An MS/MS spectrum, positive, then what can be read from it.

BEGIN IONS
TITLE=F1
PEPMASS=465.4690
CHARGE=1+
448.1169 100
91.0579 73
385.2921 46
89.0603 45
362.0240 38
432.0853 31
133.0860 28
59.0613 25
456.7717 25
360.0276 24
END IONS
Fragments with one fitting formula: 89.0603 C4H9O2+. Possible markers: 89.0603 (polyethylene glycol unit). No confident formula. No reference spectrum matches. CE 25.

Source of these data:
Organism or sample type: Mus musculus
Instrument: Thermo Q Exactive Plus Orbitrap
Study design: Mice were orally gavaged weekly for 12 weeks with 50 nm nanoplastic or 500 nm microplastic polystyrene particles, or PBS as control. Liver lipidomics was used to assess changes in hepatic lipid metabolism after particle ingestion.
Dose: 100 mg/kg body weight weekly
Material: liver
Time: 12 weeks
Treatment: 50 nm polystyrene nanoplastic
This injection: condition: 50 nm
Study: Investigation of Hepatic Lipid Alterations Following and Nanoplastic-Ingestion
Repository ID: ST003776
